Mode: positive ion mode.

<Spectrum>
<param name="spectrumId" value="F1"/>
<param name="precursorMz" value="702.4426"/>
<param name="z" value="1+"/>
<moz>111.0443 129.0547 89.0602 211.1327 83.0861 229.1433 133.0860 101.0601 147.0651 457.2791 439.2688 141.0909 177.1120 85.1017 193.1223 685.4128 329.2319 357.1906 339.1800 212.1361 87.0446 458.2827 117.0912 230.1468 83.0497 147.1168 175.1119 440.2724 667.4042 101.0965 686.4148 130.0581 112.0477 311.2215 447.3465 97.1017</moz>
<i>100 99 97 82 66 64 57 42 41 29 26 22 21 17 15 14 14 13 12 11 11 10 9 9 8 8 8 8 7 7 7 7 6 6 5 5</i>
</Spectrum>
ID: Ranked ion formulas (unconfirmed): C36H64NO12+, score 0.69. Top candidate: [M+NH4]+ of C36H60O12. If C36H64NO12+: main product ions: 667.4042 C36H59O11+, 457.2791 C24H41O8+, 447.3465 C28H47O4+, 439.2688 C24H39O7+, 357.1906 C18H29O7+, 339.1800 C18H27O6+, 329.2319 C18H33O5+, 311.2215 C18H31O4+, 229.1433 C12H21O4+, 211.1327 C12H19O3+, 193.1223 C12H17O2+, 175.1119 C12H15O+, 147.1168 C11H15+, 147.0651 C6H11O4+, 141.0909 C8H13O2+, 129.0547 C6H9O3+, 117.0912 C6H13O2+, 111.0443 C6H7O2+, 101.0965 C6H13O+, 101.0601 C5H9O2+, 97.1017 C7H13+, 89.0602 C4H9O2+, 87.0446 C4H7O2+, 85.1017 C6H13+, 83.0861 C6H11+, 83.0497 C5H7O+. RT = 5.7 min

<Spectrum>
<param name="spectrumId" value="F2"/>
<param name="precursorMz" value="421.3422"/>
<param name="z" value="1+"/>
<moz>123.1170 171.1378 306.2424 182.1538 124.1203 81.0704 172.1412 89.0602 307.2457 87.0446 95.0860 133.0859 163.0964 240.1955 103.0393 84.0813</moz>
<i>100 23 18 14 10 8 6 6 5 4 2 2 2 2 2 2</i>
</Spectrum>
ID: Ranked ion formulas (unconfirmed): C25H45N2O3+, score 0.77. Top candidate: [M+H]+ of C25H44N2O3. If C25H45N2O3+: main product ions: 306.2424 C19H32NO2+, 182.1538 C11H20NO+, 171.1378 C10H19O2+, 123.1170 C9H15+, 87.0446 C4H7O2+, 81.0704 C6H9+. RT = 5.7 min

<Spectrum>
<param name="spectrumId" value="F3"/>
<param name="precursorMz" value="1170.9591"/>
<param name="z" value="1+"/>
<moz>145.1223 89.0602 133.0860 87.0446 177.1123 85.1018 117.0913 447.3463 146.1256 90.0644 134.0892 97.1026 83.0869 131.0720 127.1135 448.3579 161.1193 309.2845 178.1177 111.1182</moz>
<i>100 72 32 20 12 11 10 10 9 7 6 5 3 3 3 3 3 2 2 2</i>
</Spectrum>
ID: Small ions: 145.1223 C8H17O2+, 117.0913 C6H13O2+, 89.0602 C4H9O2+, 87.0446 C4H7O2+, 85.1018 C6H13+. RT = 6.2 min

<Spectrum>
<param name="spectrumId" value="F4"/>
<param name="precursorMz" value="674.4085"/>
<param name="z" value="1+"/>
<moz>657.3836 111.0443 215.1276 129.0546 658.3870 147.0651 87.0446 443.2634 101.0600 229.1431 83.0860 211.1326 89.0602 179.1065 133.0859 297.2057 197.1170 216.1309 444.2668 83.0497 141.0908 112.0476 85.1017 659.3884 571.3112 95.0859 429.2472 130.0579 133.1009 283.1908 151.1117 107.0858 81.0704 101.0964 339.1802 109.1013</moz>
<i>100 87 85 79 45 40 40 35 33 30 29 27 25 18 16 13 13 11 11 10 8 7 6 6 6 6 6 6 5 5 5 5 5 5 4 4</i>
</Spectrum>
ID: Precursor loses NH3 to 657.3836. Ranked ion formulas (unconfirmed): C34H60NO12+, score 0.51. Top candidate: [M+NH4]+ of C34H56O12. If C34H60NO12+: main product ions: 657.3836 C34H57O12+, 571.3112 C29H47O11+, 443.2634 C23H39O8+, 339.1802 C18H27O6+, 297.2057 C17H29O4+, 283.1908 C16H27O4+, 229.1431 C12H21O4+, 215.1276 C11H19O4+, 211.1326 C12H19O3+, 197.1170 C11H17O3+, 179.1065 C11H15O2+, 151.1117 C10H15O+, 147.0651 C6H11O4+, 141.0908 C8H13O2+, 129.0546 C6H9O3+, 111.0443 C6H7O2+, 109.1013 C8H13+, 107.0858 C8H11+, 101.0964 C6H13O+, 101.0600 C5H9O2+, 95.0859 C7H11+, 89.0602 C4H9O2+, 87.0446 C4H7O2+, 85.1017 C6H13+, 83.0860 C6H11+, 83.0497 C5H7O+, 81.0704 C6H9+. RT = 5.6 min

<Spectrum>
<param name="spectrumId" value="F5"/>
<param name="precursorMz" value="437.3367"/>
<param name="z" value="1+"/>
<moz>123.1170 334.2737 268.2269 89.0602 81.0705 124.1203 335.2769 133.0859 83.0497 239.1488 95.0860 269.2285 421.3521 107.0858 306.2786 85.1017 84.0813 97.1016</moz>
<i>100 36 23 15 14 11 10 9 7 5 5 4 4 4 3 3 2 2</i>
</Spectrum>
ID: Ion formula probably C25H45N2O4+. RT = 5.8 min.
Assigned peaks: 81.0705: C6H9+ | 83.0497: C5H7O+ | 95.0860: C7H11+ | 123.1170: C9H15+ | 268.2269: C16H30NO2+ | 334.2737: C21H36NO2+

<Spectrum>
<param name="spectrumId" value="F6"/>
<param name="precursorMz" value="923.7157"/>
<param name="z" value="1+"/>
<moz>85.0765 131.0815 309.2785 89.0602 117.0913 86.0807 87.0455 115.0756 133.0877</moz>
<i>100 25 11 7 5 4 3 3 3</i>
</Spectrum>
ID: Small ions: 131.0815 C5H11N2O2+, 117.0913 C6H13O2+, 89.0602 C4H9O2+, 85.0765 C4H9N2+. RT = 6.8 min

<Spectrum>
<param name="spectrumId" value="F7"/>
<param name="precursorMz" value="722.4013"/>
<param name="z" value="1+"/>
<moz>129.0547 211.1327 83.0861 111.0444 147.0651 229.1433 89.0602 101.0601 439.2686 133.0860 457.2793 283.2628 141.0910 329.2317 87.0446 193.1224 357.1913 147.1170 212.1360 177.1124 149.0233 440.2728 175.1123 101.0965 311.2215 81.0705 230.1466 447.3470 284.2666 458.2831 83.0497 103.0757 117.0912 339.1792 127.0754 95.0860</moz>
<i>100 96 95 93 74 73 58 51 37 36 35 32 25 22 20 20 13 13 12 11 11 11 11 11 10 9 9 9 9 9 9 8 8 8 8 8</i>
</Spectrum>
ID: Small ions: 147.1170 C11H15+, 141.0910 C8H13O2+, 129.0547 C6H9O3+, 127.0754 C7H11O2+, 117.0912 C6H13O2+, 111.0444 C6H7O2+, 103.0757 C5H11O2+, 101.0965 C6H13O+, 101.0601 C5H9O2+, 95.0860 C7H11+, 89.0602 C4H9O2+, 87.0446 C4H7O2+, 83.0861 C6H11+, 83.0497 C5H7O+, 81.0705 C6H9+. RT = 5.7 min

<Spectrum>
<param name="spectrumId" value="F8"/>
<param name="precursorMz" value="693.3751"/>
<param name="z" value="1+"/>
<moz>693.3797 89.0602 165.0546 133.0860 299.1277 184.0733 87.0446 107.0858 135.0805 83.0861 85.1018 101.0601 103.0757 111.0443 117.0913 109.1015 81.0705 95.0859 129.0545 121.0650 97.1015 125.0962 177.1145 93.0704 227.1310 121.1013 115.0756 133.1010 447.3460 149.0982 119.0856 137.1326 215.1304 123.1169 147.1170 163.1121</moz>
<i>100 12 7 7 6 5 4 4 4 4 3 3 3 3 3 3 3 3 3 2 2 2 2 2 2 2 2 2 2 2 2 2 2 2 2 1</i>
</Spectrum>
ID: Small ions: 163.1121 C11H15O+, 147.1170 C11H15+, 137.1326 C10H17+, 135.0805 C9H11O+, 129.0545 C6H9O3+, 125.0962 C8H13O+, 123.1169 C9H15+, 121.1013 C9H13+, 121.0650 C8H9O+, 119.0856 C9H11+, 117.0913 C6H13O2+, 115.0756 C6H11O2+, 111.0443 C6H7O2+, 109.1015 C8H13+, 107.0858 C8H11+, 103.0757 C5H11O2+, 101.0601 C5H9O2+, 97.1015 C7H13+, 95.0859 C7H11+, 93.0704 C7H9+, 89.0602 C4H9O2+, 87.0446 C4H7O2+, 85.1018 C6H13+, 83.0861 C6H11+, 81.0705 C6H9+. Ranked ion formulas (unconfirmed): C37H58O10P+, score 0.33. RT = 5.6 min

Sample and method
Listed for the study as a whole: Homo sapiens, environmental samples
Mass spectrometer: Orbitrap (Q-Exactive)
Study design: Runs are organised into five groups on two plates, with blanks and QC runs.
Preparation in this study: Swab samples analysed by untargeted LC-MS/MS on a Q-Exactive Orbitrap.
Material: swab
